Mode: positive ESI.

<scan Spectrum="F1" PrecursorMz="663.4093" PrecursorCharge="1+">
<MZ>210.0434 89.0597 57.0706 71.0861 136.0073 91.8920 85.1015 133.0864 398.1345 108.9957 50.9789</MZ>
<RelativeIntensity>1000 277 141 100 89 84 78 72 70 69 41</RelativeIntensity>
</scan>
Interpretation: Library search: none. Formula: undetermined. By mass alone: 133.0864 C6H13O3+, 89.0597 C4H9O2+, 85.1015 C6H13+, 71.0861 C5H11+. Commonly read as 89.0597 (polyethylene glycol unit), though other structures fit. Eluted at 316 s.

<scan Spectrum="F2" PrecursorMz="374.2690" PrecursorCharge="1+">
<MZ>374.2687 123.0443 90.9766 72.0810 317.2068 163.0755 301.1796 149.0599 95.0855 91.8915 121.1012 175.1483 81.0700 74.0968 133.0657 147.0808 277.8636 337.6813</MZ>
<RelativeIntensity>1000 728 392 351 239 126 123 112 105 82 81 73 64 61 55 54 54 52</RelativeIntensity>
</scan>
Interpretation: C23H36NO3+; most likely C23H35NO3 as [M+H]+. No structure assigned. Eluted at 321 s.
Peak assignments: 72.0810 C4H10N+; 74.0968 C4H12N+; 81.0700 C6H9+; 95.0855 C7H11+; 121.1012 C9H13+; 123.0443 C7H7O2+; 133.0657 C9H9O+; 147.0808 C10H11O+; 149.0599 C9H9O2+; 163.0755 C10H11O2+; 175.1483 C13H19+; 301.1796 C19H25O3+; 374.2687 C23H36NO3+ precursor

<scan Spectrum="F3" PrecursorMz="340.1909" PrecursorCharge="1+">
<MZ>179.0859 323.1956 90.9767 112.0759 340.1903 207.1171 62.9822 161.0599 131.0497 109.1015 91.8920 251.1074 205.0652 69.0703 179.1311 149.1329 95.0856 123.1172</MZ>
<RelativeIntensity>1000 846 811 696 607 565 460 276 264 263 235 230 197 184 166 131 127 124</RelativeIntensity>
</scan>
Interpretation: Tentative composition C21H26NO3+. Eluted at 326 s.
Peak assignments: 69.0703 C5H9+; 95.0856 C7H11+; 109.1015 C8H13+; 112.0759 C6H10NO+; 123.1172 C9H15+; 131.0497 C9H7O+; 149.1329 C11H17+; 161.0599 C10H9O2+; 179.0859 C14H11+; 179.1311 C11H17NO+•; 207.1171 C16H15+; 251.1074 C17H15O2+; 340.1903 C21H26NO3+ precursor

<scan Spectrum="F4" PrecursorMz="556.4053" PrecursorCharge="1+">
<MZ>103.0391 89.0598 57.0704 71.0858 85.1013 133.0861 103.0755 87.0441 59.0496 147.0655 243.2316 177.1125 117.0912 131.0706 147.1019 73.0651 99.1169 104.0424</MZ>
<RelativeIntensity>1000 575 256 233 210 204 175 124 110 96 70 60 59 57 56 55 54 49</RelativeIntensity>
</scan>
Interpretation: Likely CCCCCCCCCCCOCCOCCOCCOCCOCCOCCOCCOCC(=O)O or a close isomer (C27H54O10, [M+NH4]+). Likely class: Carboxylic acids and derivatives. Eluted at 344 s.
Possible structures for C27H54O10 [M+NH4]+ (probability): CCCCCCCCCCCOCCOCCOCCOCCOCCOCCOCCOCC(=O)O 74%; other 26%
Peak assignments: 57.0704 C4H9+; 59.0496 C3H7O+; 71.0858 C5H11+; 73.0651 C4H9O+; 85.1013 C6H13+; 87.0441 C4H7O2+; 89.0598 C4H9O2+; 99.1169 C7H15+; 103.0391 C4H7O3+; 103.0755 C5H11O2+; 117.0912 C6H13O2+; 131.0706 C6H11O3+; 133.0861 C6H13O3+; 147.0655 C6H11O4+; 147.1019 C7H15O3+; 177.1125 C8H17O4+; 243.2316 C15H31O2+

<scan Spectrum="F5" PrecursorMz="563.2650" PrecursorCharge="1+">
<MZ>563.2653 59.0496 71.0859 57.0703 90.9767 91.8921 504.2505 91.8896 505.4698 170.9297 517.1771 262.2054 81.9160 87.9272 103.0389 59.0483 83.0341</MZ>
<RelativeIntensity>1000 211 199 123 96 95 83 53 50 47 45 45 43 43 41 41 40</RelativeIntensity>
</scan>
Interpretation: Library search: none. Formula: undetermined. By mass alone: 103.0389 C4H7O3+, 71.0859 C5H11+, 59.0496 C3H7O+, 57.0703 C4H9+. Eluted at 393 s.

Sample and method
Organism or sample type: Homo sapiens
Acquired on: Q Exactive
Study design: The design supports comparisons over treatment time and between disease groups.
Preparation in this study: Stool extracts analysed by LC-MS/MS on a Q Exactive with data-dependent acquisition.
Sample: material: feces; clinical group: inflammatory bowel disease; time: week 1
Project: Untargeted Metabolomics Samples UCSD
